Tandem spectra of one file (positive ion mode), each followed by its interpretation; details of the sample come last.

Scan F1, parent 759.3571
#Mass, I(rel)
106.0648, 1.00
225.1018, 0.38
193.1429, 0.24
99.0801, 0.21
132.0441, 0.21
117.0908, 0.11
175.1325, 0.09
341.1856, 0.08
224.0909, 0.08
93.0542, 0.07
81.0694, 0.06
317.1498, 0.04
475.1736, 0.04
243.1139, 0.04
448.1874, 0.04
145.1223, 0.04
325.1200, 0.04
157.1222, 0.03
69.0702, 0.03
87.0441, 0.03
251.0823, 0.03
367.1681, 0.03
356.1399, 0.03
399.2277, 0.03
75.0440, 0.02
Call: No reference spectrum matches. Formula: undetermined. Low-mass fragments fit 117.0908 C6H13O2+, 106.0648 C7H8N+, 99.0801 C6H11O+, 93.0542 C3H9O3+, 81.0694 C6H9+. RT 819 s.

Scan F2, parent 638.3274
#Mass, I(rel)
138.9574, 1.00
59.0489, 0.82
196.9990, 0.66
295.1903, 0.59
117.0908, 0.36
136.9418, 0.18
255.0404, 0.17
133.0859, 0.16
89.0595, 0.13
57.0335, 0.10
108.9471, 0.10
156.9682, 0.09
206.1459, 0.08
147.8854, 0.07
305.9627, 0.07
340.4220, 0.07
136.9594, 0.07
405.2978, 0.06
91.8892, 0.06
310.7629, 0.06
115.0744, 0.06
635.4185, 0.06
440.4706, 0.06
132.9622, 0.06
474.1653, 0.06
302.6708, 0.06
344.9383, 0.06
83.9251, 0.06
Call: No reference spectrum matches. Ranked ion formulas (unconfirmed): C29H53NO12P+ (73% of fragment height). Top candidate: [M+H]+ of C29H52NO12P. Under C29H53NO12P+: main product ions: 405.2978 C25H41O4+, 305.9627 C8H5NO10P+, 295.1903 C17H27O4+, 255.0404 C11H12O5P+, 196.9990 C8H6O4P+, 133.0859 C6H13O3+, 117.0908 C6H13O2+, 115.0744 C6H11O2+, 89.0595 C4H9O2+, 59.0489 C3H7O+, 57.0335 C3H5O+. RT 932 s.

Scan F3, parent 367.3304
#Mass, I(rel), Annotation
367.3312, 1.00, C22H43N2O2+ (precursor)
349.3209, 0.52, C22H41N2O+
307.1513, 0.22, 
209.1148, 0.18, 
183.1854, 0.13, C11H23N2+
285.1697, 0.06, 
159.0641, 0.03, 
307.1864, 0.02, 
348.3456, 0.02, 
105.9470, 0.02, 
118.0881, 0.02, 
358.2070, 0.02, 
218.8706, 0.02, 
215.0861, 0.02, 
98.0745, 0.02, 
86.0122, 0.02, 
Call: Best ion formula, uncertain: C22H43N2O2+. Confidence 0.85. RT 916 s.

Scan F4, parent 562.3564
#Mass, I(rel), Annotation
219.1374, 1.00, C14H19O2+
175.1118, 0.17, C12H15O+
157.1007, 0.15, C12H13+
133.0864, 0.09, C6H13O3+
89.0597, 0.06, C4H9O2+
469.6798, 0.03, 
296.7681, 0.03, 
142.0316, 0.03, 
138.8581, 0.03, 
314.1040, 0.03, 
127.0622, 0.03, 
96.0911, 0.03, 
81.9092, 0.03, 
51.0158, 0.03, 
Call: Best ion formula, uncertain: C28H52NO10+. Confidence 0.77. RT 907 s.

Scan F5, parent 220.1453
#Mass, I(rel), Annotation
220.1466, 1.00, C11H23ClNO+ (precursor)
149.1321, 0.29, 
167.1427, 0.17, 
184.1692, 0.17, C11H22NO+
83.0850, 0.07, C6H11+
128.1065, 0.06, C7H14NO+
111.0801, 0.06, C7H11O+
114.0910, 0.05, C6H12NO+
100.0755, 0.05, C5H10NO+
107.0853, 0.05, C8H11+
69.0698, 0.04, C5H9+
121.1010, 0.03, 
109.1008, 0.03, C8H13+
86.0600, 0.03, C4H8NO+
97.0647, 0.03, C6H9O+
125.0965, 0.03, 
81.0696, 0.03, C6H9+
125.1324, 0.02, C9H17+
145.1003, 0.02, 
117.9100, 0.02, 
95.0852, 0.02, C7H11+
93.0697, 0.01, C7H9+
89.0452, 0.01, 
121.9194, 0.01, 
99.8576, 0.01, 
183.1396, 0.01, 
123.1167, 0.01, C9H15+
172.1541, 0.01, 
Call: Best ion formula, uncertain: C11H23ClNO+. Confidence 0.78. RT 876 s.

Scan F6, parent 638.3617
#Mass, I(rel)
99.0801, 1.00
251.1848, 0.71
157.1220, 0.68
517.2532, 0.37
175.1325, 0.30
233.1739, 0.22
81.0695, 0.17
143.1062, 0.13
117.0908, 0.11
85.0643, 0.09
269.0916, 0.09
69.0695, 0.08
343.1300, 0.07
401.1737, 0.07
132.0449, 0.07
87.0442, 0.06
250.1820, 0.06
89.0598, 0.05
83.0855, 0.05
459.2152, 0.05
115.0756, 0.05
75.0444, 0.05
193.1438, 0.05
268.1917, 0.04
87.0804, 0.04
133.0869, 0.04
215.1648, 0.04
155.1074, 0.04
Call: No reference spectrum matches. Formula: undetermined. Low-mass fragments fit 157.1220 C9H17O2+, 143.1062 C8H15O2+, 117.0908 C6H13O2+, 99.0801 C6H11O+, 89.0598 C4H9O2+, 87.0442 C4H7O2+, 85.0643 C5H9O+, 83.0855 C6H11+, 81.0695 C6H9+, 69.0695 C5H9+. RT 763 s.

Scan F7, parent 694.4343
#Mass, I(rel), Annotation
219.1374, 1.00, C14H19O2+
175.1110, 0.19, C12H15O+
157.1007, 0.16, C12H13+
133.0857, 0.16, C6H13O3+
89.0592, 0.13, C4H9O2+
201.1275, 0.09, C14H17O+
177.1121, 0.06, C8H17O4+
73.0285, 0.03, 
Call: Best ion formula, uncertain: C34H64NO13+. Confidence 0.82. RT 923 s.

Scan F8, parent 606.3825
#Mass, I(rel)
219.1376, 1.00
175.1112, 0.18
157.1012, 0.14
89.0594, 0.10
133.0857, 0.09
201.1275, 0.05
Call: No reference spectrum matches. Ranked ion formulas (unconfirmed): C30H56NO11+ (71% of fragment height). Under C30H56NO11+: fragments: 219.1376 C14H19O2+, 201.1275 C14H17O+, 175.1112 C12H15O+, 157.1012 C12H13+, 133.0857 C6H13O3+, 89.0594 C4H9O2+. RT 912 s.

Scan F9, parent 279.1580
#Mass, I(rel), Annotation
149.0231, 1.00, C8H5O3+
279.1605, 0.29, C16H23O4+ (precursor)
262.0816, 0.20, 
219.1019, 0.14, C13H15O3+
255.9196, 0.14, 
261.1499, 0.12, 
261.1124, 0.12, 
251.0983, 0.12, 
237.9087, 0.11, 
255.8761, 0.11, 
219.1376, 0.11, C14H19O2+
233.1177, 0.10, 
243.1389, 0.10, 
273.8865, 0.10, 
245.8916, 0.09, 
135.0808, 0.08, C9H11O+
233.1557, 0.08, 
191.1075, 0.08, 
95.0855, 0.08, C7H11+
159.1171, 0.07, C12H15+
205.0869, 0.07, 
215.1426, 0.07, C15H19O+
96.0367, 0.07, 
201.1279, 0.05, 
109.0642, 0.05, C7H9O+
80.9478, 0.05, 
250.8886, 0.05, 
123.1172, 0.05, C9H15+
Call: C16H23O4+; most likely C16H22O4 as [M+H]+. No structure assigned. Likely class: Benzene and substituted derivatives. Confidence 0.84. RT 841 s.
Ranked candidates for C16H22O4 [M+H]+: Dibutyl phthalate, CCCCOC(=O)c1ccccc1C(=O)OCCCC (0.26); Diisobutyl phthalate, CC(C)COC(=O)c1ccccc1C(=O)OCC(C)C (0.04); not listed (0.70)

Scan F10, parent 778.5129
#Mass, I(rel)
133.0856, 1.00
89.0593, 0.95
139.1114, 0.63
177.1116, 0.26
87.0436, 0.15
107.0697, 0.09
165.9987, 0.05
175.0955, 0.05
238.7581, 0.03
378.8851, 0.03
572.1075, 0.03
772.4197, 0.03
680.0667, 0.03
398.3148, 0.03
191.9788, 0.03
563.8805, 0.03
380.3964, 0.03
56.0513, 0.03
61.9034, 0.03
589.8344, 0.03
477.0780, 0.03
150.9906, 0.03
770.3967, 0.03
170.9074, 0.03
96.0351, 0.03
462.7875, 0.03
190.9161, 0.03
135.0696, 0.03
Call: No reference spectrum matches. Formula: undetermined. Low-mass fragments fit 139.1114 C9H15O+, 133.0856 C6H13O3+, 107.0697 C4H11O3+, 89.0593 C4H9O2+, 87.0436 C4H7O2+. RT 841 s.

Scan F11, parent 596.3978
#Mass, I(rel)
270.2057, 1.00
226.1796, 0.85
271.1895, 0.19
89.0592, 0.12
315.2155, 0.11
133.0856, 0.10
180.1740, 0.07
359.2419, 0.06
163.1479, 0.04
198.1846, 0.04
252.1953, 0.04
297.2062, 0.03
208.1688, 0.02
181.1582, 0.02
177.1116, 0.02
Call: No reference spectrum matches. Ranked ion formulas (unconfirmed): C29H58NO11+ (95% of fragment height). Top candidate: [M+NH4]+ of C29H54O11. Under C29H58NO11+: main product ions: 359.2419 C19H35O6+, 315.2155 C17H31O5+, 271.1895 C15H27O4+, 270.2057 C15H28NO3+, 226.1796 C13H24NO2+, 198.1846 C12H24NO+, 180.1740 C12H22N+, 163.1479 C12H19+, 133.0856 C6H13O3+, 89.0592 C4H9O2+. RT 773 s.

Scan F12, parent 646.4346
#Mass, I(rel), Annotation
133.0856, 1.00, C6H13O3+
89.0593, 0.95, C4H9O2+
139.1116, 0.87, C9H15O+
177.1124, 0.28, C8H17O4+
107.0697, 0.10, C4H11O3+
101.0591, 0.10, C5H9O2+
87.0438, 0.08, C4H7O2+
640.7450, 0.06, 
483.1444, 0.06, 
243.1762, 0.05, 
217.9699, 0.05, 
130.0689, 0.04, 
618.9404, 0.04, 
167.1784, 0.04, C12H23+
145.0725, 0.04, 
517.4282, 0.04, 
82.9096, 0.04, 
131.0695, 0.04, 
51.9704, 0.04, 
487.8104, 0.04, 
62.0105, 0.04, 
148.1805, 0.04, 
338.6597, 0.04, 
53.9611, 0.04, 
128.8967, 0.04, 
214.2497, 0.03, 
69.0105, 0.03, 
54.9099, 0.03, 
Call: Best ion formula, uncertain: C30H64NO13+. This spectrum alone may not be enough to confirm it. Confidence 0.74. RT 814 s.
Ranked candidates for C30H60O13 [M+NH4]+: CCCCCCCC(=O)OCCOCCOCCOCCOCCOCCOCCOCCOCCOCCOCCO (0.45); CCCCC(CC)C(=O)OCCOCCOCCOCCOCCOCCOCCOCCOCCOCCOCCO (0.05); not listed (0.50)

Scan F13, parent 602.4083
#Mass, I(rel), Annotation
133.0855, 1.00, C6H13O3+
139.1114, 0.79, C9H15O+
89.0592, 0.74, C4H9O2+
177.1119, 0.27, C8H17O4+
107.0699, 0.08, C4H11O3+
87.0437, 0.05, C4H7O2+
415.2515, 0.04, C18H39O10+
131.0701, 0.03, 
221.1382, 0.03, 
101.0591, 0.03, 
283.1742, 0.03, 
371.2269, 0.03, 
151.0964, 0.03, 
130.0856, 0.03, 
239.1491, 0.03, 
83.0486, 0.02, 
93.0696, 0.02, 
Call: C28H60NO12+; most likely C28H56O12 as [M+NH4]+. No structure assigned. Confidence 0.77. RT 809 s.

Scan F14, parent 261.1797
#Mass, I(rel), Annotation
128.1066, 1.00, C7H14NO+
142.1224, 0.86, C8H16NO+
185.1769, 0.72, 
72.0440, 0.55, C3H6NO+
261.1811, 0.39, C12H25N2O4+ (precursor)
98.0721, 0.36, 
114.0910, 0.34, C6H12NO+
86.0596, 0.30, C4H8NO+
243.1390, 0.28, 
100.0755, 0.24, C5H10NO+
255.9182, 0.23, 
237.9066, 0.23, 
59.0366, 0.19, 
156.1383, 0.18, C9H18NO+
201.0908, 0.17, 
215.1427, 0.14, 
243.1011, 0.14, 
115.0987, 0.14, 
201.1266, 0.13, 
105.0330, 0.11, C7H5O+
161.1320, 0.11, 
225.1595, 0.10, C12H21N2O2+
175.1112, 0.10, 
215.1055, 0.10, 
163.1480, 0.10, 
135.0794, 0.10, C9H11O+
203.1073, 0.09, 
101.0832, 0.09, 
Call: C12H25N2O4+; most likely C12H24N2O4 as [M+H]+. No structure assigned. Confidence 0.82. RT 943 s.

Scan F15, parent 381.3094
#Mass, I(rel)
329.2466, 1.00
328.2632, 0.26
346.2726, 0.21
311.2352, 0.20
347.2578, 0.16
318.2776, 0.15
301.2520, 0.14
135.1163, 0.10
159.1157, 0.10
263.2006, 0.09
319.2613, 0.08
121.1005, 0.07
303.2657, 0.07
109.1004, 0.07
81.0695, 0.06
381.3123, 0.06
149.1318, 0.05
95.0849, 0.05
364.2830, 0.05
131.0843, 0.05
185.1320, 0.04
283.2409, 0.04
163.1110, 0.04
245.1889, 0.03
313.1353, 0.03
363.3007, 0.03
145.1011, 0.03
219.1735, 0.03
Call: Best ion formula, uncertain: C22H41N2O3+. This spectrum alone may not be enough to confirm it. RT 905 s.

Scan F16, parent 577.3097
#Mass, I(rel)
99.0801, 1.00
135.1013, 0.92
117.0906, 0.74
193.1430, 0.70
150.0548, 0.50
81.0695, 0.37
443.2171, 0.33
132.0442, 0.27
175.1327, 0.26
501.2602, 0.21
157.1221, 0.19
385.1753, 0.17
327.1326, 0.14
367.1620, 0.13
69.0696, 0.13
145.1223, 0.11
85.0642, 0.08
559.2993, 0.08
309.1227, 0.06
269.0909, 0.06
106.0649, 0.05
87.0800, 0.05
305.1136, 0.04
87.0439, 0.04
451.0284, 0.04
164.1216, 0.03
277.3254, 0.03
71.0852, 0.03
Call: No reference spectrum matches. Ranked ion formulas (unconfirmed): C30H45N2O9+ (96% of fragment height). Top candidate: [M+H]+ of C30H44N2O9. Under C30H45N2O9+: fragment formulas: 559.2993 C30H43N2O8+, 443.2171 C24H31N2O6+, 385.1753 C21H25N2O5+, 327.1326 C18H19N2O4+, 309.1227 C18H17N2O3+, 269.0909 C15H13N2O3+, 193.1430 C9H21O4+, 175.1327 C9H19O3+, 157.1221 C9H17O2+, 150.0548 C8H8NO2+, 145.1223 C8H17O2+, 135.1013 C6H15O3+, 132.0442 C8H6NO+, 117.0906 C6H13O2+, 106.0649 C7H8N+, 99.0801 C6H11O+, 87.0800 C5H11O+, 87.0439 C4H7O2+, 85.0642 C5H9O+, 81.0695 C6H9+, 69.0696 C5H9+. RT 801 s.

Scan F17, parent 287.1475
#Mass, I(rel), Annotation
177.0671, 1.00, 
125.0958, 0.54, C8H13O+
189.1116, 0.48, C9H17O4+
287.1435, 0.27, 
97.1008, 0.21, C7H13+
171.1012, 0.09, C9H15O3+
269.1526, 0.08, 
143.1064, 0.07, C8H15O2+
227.1276, 0.06, C12H19O4+
107.0851, 0.05, C8H11+
97.0046, 0.05, 
153.0906, 0.05, C9H13O2+
227.1060, 0.04, 
83.0854, 0.04, C6H11+
135.0800, 0.03, 
81.0697, 0.03, 
241.1583, 0.03, 
241.1211, 0.03, 
269.1176, 0.02, 
209.1334, 0.02, 
245.1540, 0.02, 
213.1268, 0.02, 
215.1256, 0.02, 
191.0834, 0.02, 
Call: Best ion formula, uncertain: C14H23O6+. Confidence 0.71. RT 727 s.

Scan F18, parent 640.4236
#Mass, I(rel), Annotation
270.2058, 1.00, C15H28NO3+
226.1796, 0.83, C13H24NO2+
271.1897, 0.21, C15H27O4+
89.0593, 0.13, C4H9O2+
133.0856, 0.13, C6H13O3+
315.2159, 0.11, C17H31O5+
359.2417, 0.07, C19H35O6+
180.1743, 0.07, C12H22N+
252.1956, 0.04, 
198.1848, 0.04, 
181.1584, 0.03, 
163.1476, 0.03, 
297.2057, 0.03, 
177.1124, 0.02, 
208.1685, 0.02, 
Call: Best ion formula, uncertain: C31H62NO12+. Confidence 0.51. RT 780 s.

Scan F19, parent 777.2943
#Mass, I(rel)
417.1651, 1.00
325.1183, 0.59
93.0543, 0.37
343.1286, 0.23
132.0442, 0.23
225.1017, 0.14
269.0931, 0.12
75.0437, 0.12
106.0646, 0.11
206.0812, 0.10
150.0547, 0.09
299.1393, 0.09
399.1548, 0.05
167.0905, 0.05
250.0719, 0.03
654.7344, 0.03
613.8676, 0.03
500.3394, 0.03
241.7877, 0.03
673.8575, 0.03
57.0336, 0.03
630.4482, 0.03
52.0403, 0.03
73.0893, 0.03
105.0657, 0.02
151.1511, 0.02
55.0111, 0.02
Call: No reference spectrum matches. Formula: undetermined. Low-mass fragments fit 106.0646 C7H8N+, 93.0543 C3H9O3+, 75.0437 C3H7O2+. RT 732 s.

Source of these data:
Instrument: LTQ Orbitrap Elite
Study design: Bulk seawater dissolved organic matter from a diatom bloom time series (SeaScape2019 Bloom 1+2) was profiled by non-targeted metabolomics. Samples were collected on successive days, with blanks and QC runs.
This injection: run type: blank
Project: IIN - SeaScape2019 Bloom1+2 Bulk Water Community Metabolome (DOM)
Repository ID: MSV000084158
